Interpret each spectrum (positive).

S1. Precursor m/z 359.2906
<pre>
  97.076; 2
  115.087; 100 [C5H11N2O+]
  116.071; 8 [C5H10NO2+]
  141.066; 3
  256.227; 3
  305.259; 3
  323.270; 10 [C19H35N2O2+ (loss of 2 H2O)]
  341.280; 11 [C19H37N2O3+ (loss of H2O)]
  342.265; 2
  359.286; 4
</pre>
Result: [M+H]+ of C19H38N2O4; probably 3-hydroxytetradecanoyl ornithine, CCCCCCCCCCCC(O)CC(=O)NC(CCCN)C(=O)O or a near isomer. Likely class: Carboxylic acids and derivatives. (p = 0.72). Eluted at 8.5 min.
Chance of each structure for C19H38N2O4 [M+H]+: 0.72 3-hydroxytetradecanoyl ornithine, CCCCCCCCCCCC(O)CC(=O)NC(CCCN)C(=O)O | 0.28 not listed

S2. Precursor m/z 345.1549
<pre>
  87.044; 17 [C4H7O2+]
  95.086; 3
  107.049; 3
  135.081; 100 [C9H11O+]
  147.080; 3
  155.070; 58 [C8H11O3+]
  165.092; 11 [C10H13O2+]
  166.094; 16
  173.081; 8 [C8H13O4+]
  173.097; 7 [C12H13O+]
  175.918; 3
  180.110; 4
  207.102; 7 [C12H15O3+]
  208.106; 20
  225.114; 5
  226.116; 8
  234.113; 46
  241.107; 4
  259.119; 4
</pre>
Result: Tentative composition C16H25O8+. (p = 0.51). Eluted at 8.2 min.

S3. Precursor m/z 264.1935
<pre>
  81.070; 3 [C6H9+]
  83.086; 7 [C6H11+]
  93.070; 2 [C7H9+]
  97.065; 2 [C6H9O+]
  100.112; 2 [C6H14N+]
  107.085; 2 [C8H11+]
  109.065; 5 [C7H9O+]
  111.080; 3 [C7H11O+]
  115.075; 12 [C6H11O2+]
  115.112; 8 [C7H15O+]
  137.060; 5
  139.076; 4 [C8H11O2+]
  154.086; 10
  155.070; 3
  165.092; 2
  182.081; 14
  219.175; 2
  236.164; 2
  246.152; 2
  247.191; 3
  264.194; 100 [C14H27NNaO2+ precursor]
</pre>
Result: Tentative composition C14H27NNaO2+. This ion alone may not settle the call. (p = 0.87). Eluted at 8.5 min.

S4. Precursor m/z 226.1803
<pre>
  81.070; 9 [C6H9+]
  83.086; 15 [C6H11+]
  84.960; 27
  88.039; 13 [C3H6NO2+]
  95.085; 6 [C7H11+]
  100.112; 7 [C6H14N+]
  102.970; 7
  107.086; 5 [C8H11+]
  117.980; 7
  121.101; 5 [C9H13+]
  127.076; 7 [C7H11O2+ (loss of C6H13N)]
  143.997; 12
  144.102; 5 [C7H14NO2+ (loss of C6H10)]
  161.970; 9
  162.007; 40
  163.148; 10 [C12H19+ (loss of CH5NO2)]
  170.118; 100 [C9H16NO2+ (loss of C4H8)]
  180.175; 21 [C12H22N+ (loss of CH2O2)]
  185.023; 5
  198.185; 5 [C12H24NO+ (loss of CO)]
  208.171; 5 [C13H22NO+ (loss of H2O)]
  226.180; 54 [C13H24NO2+ precursor]
</pre>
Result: Likely formula C13H23NO2 ([M+H]+, ion C13H24NO2+). (p = 0.80). Eluted at 8.6 min.

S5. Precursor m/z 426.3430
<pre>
  81.070; 6 [C6H9+]
  83.086; 21 [C6H11+]
  87.044; 3
  89.060; 100 [C4H9O2+]
  95.086; 9 [C7H11+]
  97.101; 38 [C7H13+]
  101.060; 70 [C5H9O2+]
  107.070; 4 [C4H11O3+]
  109.101; 5 [C8H13+]
  111.117; 9 [C8H15+]
  117.091; 4 [C6H13O2+]
  123.117; 3
  133.086; 66 [C6H13O3+]
  151.097; 5 [C6H15O4+]
  177.112; 15 [C8H17O4+]
  195.123; 4
  239.149; 34 [C10H23O6+]
  241.217; 6
  285.242; 3
  347.280; 2
  391.306; 59 [C21H43O6+ (loss of H2O + NH3)]
  409.315; 5 [C21H45O7+ (loss of NH3)]
</pre>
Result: Likely formula C21H44O7 ([M+NH4]+, ion C21H48NO7+). Likely class: Organooxygen compounds. (p = 0.97). Eluted at 8.2 min.
Chance of each structure for C21H44O7 [M+NH4]+: 0.14 CCCCCCCCCC(O)COCCOCCOCCOCCOCCO | 0.09 OCCCCCCCCCCCOCCOCCOCCOCCOCCO (in silico) | 0.77 not listed

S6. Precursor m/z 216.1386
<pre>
  81.070; 9 [C6H9+]
  83.086; 7 [C6H11+]
  92.950; 4
  93.070; 3
  95.085; 4 [C7H11+]
  97.101; 3
  107.085; 5 [C8H11+]
  109.101; 2
  121.101; 4 [C9H13+ (loss of C5H5NO)]
  123.117; 5 [C9H15+ (loss of C5H3NO)]
  134.060; 87 [C8H8NO+ (loss of C6H10)]
  151.939; 2
  163.148; 8
  198.148; 2
  199.169; 43
  216.138; 100 [C14H18NO+ precursor]
</pre>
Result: Likely formula C14H17NO ([M+H]+, ion C14H18NO+). (p = 0.87). Eluted at 8.7 min.
Chance of each structure for C14H17NO [M+H]+: 0.49 2-cyclohexyl-3H-isoindol-1-one, O=C1c2ccccc2CN1C1CCCCC1 | 0.51 not listed

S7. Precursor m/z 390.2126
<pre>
  99.044; 5 [C5H7O2+]
  155.070; 40 [C8H11O3+]
  259.118; 8 [C12H19O6+]
  345.154; 11 [C16H25O8+ (loss of C2H7N)]
  390.214; 100 [C18H32NO8+ precursor]
</pre>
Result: Tentative composition C18H32NO8+. (p = 0.79). Eluted at 8.1 min.

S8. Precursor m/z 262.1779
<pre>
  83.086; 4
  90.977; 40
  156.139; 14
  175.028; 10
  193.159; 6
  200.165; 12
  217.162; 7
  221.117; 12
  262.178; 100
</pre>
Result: Fragments with one fitting formula: 156.139 C9H18NO+, 83.086 C6H11+. Eluted at 8.6 min.

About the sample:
MS platform: Q Exactive
Run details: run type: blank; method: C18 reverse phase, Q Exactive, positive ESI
Title: Lab ETNP 2017 and 2018
